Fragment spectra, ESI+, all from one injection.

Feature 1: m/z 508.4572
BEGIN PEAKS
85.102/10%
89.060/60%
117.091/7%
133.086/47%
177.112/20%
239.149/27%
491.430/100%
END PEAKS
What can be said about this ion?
Low-mass fragments fit 133.086 C6H13O3+, 117.091 C6H13O2+, 89.060 C4H9O2+, 85.102 C6H13+. No formula scored well. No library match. Retention time: 549 s.

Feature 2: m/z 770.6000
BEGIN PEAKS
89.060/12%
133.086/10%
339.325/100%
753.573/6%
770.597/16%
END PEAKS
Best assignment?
Low-mass fragments fit 133.086 C6H13O3+, 89.060 C4H9O2+. No formula scored well. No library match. Retention time: 549 s.

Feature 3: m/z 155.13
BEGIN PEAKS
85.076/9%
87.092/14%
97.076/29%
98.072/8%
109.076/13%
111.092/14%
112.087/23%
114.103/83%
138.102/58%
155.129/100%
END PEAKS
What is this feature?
Low-mass fragments fit 138.102 C7H12N3+, 111.092 C6H11N2+, 109.076 C6H9N2+, 97.076 C5H9N2+, 87.092 C4H11N2+, 85.076 C4H9N2+. No formula scored well. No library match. Retention time: 562 s.

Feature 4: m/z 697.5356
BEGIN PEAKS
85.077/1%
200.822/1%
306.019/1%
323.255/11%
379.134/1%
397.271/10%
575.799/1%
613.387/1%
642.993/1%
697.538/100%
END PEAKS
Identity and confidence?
Low-mass fragments fit 85.077 C4H9N2+. No formula scored well. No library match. Retention time: 564 s.

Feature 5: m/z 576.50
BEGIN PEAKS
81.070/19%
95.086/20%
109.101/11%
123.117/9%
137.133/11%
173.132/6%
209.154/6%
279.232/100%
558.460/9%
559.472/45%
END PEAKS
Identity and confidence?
Low-mass fragments fit 173.132 C13H17+, 137.133 C10H17+, 123.117 C9H15+, 109.101 C8H13+, 95.086 C7H11+, 81.070 C6H9+. No formula scored well. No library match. Retention time: 565 s.

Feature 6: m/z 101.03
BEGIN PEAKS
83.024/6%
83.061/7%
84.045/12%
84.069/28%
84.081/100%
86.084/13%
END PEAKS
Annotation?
No formula scored well. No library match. Retention time: 544 s.

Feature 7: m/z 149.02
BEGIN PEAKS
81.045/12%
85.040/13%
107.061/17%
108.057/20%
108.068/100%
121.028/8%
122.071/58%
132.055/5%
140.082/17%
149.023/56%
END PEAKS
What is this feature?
No formula scored well. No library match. Retention time: 555 s.

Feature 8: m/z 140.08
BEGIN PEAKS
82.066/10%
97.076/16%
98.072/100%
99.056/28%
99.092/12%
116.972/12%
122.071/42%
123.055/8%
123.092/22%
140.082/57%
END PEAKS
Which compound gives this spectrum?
Low-mass fragments fit 123.055 C6H7N2O+, 122.071 C6H8N3+. No formula scored well. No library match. Retention time: 545 s.

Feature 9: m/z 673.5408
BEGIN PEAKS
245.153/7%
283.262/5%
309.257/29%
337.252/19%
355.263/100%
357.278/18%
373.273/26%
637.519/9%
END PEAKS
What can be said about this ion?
No formula scored well. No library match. Retention time: 553 s.

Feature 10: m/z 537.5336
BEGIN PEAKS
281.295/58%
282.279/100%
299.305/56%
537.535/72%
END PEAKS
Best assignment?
No formula scored well. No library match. Retention time: 563 s.

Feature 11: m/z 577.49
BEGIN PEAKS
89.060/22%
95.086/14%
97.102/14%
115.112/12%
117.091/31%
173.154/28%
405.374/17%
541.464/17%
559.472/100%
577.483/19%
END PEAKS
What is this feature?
Low-mass fragments fit 117.091 C6H13O2+, 115.112 C7H15O+, 97.102 C7H13+, 95.086 C7H11+, 89.060 C4H9O2+. No formula scored well. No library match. Retention time: 553 s.

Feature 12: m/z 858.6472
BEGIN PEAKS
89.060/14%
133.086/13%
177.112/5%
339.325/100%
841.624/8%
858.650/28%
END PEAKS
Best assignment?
Low-mass fragments fit 133.086 C6H13O3+, 89.060 C4H9O2+. No formula scored well. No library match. Retention time: 548 s.

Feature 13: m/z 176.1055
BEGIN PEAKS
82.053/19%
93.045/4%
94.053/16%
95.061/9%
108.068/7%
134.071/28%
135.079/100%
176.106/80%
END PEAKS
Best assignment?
Low-mass fragments fit 134.071 C7H8N3+. No formula scored well. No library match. Retention time: 548 s.

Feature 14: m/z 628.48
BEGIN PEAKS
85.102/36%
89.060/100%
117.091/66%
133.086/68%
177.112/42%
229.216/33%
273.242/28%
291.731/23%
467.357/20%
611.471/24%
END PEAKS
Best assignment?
Low-mass fragments fit 133.086 C6H13O3+, 117.091 C6H13O2+, 89.060 C4H9O2+, 85.102 C6H13+. No formula scored well. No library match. Retention time: 551 s.

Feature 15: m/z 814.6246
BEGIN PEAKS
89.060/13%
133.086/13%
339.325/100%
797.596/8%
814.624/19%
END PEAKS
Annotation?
Low-mass fragments fit 133.086 C6H13O3+, 89.060 C4H9O2+. No formula scored well. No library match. Retention time: 547 s.

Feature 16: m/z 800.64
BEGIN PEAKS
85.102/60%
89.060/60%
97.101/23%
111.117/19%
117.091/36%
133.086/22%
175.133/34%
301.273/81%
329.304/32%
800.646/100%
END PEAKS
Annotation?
Low-mass fragments fit 117.091 C6H13O2+, 111.117 C8H15+, 97.101 C7H13+, 89.060 C4H9O2+, 85.102 C6H13+. No formula scored well. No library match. Retention time: 546 s.

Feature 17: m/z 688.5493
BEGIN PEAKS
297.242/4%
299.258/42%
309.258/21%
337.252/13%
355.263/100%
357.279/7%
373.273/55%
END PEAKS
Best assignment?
No formula scored well. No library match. Retention time: 552 s.

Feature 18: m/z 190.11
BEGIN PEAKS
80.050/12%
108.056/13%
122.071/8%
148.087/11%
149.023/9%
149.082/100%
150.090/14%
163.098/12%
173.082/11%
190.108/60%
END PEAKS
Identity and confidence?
Low-mass fragments fit 149.082 C7H9N4+, 148.087 C8H10N3+, 122.071 C6H8N3+. No formula scored well. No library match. Retention time: 559 s.

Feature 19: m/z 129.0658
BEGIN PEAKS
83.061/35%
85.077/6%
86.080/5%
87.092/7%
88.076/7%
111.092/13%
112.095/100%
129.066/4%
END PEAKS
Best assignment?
Low-mass fragments fit 85.077 C4H9N2+, 83.061 C4H7N2+. No formula scored well. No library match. Retention time: 549 s.

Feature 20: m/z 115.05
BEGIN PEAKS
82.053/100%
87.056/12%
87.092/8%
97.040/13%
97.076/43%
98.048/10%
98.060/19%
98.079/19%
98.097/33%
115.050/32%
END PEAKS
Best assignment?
Low-mass fragments fit 97.040 C4H5N2O+, 87.056 C3H7N2O+. No formula scored well. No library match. Retention time: 551 s.

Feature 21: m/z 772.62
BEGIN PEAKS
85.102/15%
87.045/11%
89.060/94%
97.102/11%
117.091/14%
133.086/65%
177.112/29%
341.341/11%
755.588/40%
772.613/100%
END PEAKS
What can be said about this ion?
Low-mass fragments fit 133.086 C6H13O3+, 117.091 C6H13O2+, 97.102 C7H13+, 89.060 C4H9O2+, 87.045 C4H7O2+, 85.102 C6H13+. No formula scored well. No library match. Retention time: 544 s.

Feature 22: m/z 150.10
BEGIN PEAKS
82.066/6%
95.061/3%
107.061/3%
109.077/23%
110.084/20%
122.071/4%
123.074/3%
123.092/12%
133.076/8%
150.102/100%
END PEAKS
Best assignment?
Low-mass fragments fit 82.066 C5H8N+. No formula scored well. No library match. Retention time: 553 s.

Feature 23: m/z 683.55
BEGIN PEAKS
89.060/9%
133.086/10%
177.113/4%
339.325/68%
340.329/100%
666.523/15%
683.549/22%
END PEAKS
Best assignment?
Ion formula probably C36H76NO10+. The selected precursor is its M+1 isotope peak. Retention time: 551 s.

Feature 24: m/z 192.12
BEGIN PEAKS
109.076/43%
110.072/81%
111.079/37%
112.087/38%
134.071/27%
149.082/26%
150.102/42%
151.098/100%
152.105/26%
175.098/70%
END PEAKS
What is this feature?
No formula scored well. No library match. Retention time: 558 s.

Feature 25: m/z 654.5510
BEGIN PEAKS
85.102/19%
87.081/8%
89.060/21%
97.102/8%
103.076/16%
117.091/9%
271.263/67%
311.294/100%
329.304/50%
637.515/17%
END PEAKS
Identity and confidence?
Low-mass fragments fit 117.091 C6H13O2+, 103.076 C5H11O2+, 97.102 C7H13+, 89.060 C4H9O2+, 87.081 C5H11O+, 85.102 C6H13+. No formula scored well. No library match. Retention time: 548 s.

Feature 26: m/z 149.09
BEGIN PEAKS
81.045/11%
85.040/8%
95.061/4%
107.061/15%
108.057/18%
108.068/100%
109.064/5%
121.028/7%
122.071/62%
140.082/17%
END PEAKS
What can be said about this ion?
Ion formula probably C8H10N3+. The selected precursor is its M+1 isotope peak. Estimated probability 0.56. Retention time: 557 s.

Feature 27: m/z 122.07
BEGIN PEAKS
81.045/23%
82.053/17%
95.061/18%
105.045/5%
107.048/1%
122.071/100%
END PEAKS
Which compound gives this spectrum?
Low-mass fragments fit 105.045 C6H5N2+, 95.061 C5H7N2+, 81.045 C4H5N2+. No formula scored well. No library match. Retention time: 548 s.

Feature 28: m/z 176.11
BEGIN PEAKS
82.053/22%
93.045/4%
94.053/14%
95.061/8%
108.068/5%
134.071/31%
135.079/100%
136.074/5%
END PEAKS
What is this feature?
No formula scored well. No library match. Retention time: 561 s.

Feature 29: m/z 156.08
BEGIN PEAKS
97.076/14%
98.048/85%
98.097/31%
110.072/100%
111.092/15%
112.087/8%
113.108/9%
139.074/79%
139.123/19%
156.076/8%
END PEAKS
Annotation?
No formula scored well. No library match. Retention time: 561 s.

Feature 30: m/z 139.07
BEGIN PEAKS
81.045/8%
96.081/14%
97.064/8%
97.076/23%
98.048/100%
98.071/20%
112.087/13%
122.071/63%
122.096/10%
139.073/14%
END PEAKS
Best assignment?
No formula scored well. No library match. Retention time: 545 s.

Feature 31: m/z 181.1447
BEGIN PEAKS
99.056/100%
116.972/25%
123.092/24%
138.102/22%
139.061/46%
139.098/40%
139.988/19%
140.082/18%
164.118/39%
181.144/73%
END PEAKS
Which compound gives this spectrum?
Low-mass fragments fit 164.118 C9H14N3+, 139.098 C6H11N4+, 138.102 C7H12N3+, 123.092 C7H11N2+. No formula scored well. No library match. Retention time: 552 s.

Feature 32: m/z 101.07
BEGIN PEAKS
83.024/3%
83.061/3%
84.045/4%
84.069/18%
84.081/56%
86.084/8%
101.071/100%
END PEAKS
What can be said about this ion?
Low-mass fragments fit 84.045 C4H6NO+. No formula scored well. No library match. Retention time: 557 s.

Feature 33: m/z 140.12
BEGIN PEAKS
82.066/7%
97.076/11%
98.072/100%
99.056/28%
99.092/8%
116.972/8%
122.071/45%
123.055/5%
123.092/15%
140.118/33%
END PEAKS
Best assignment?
Low-mass fragments fit 123.092 C7H11N2+, 99.092 C5H11N2+, 97.076 C5H9N2+, 82.066 C5H8N+. No formula scored well. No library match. Retention time: 544 s.

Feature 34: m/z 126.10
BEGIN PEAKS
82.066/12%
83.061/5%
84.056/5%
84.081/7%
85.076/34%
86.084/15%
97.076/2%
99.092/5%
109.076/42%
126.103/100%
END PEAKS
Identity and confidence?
No formula scored well. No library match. Retention time: 550 s.

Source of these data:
Organism or sample type: Homo sapiens
Acquired on: Q Exactive
Run details: method: Q Exactive; material: feces
Project: AMG SeedGrant
MassIVE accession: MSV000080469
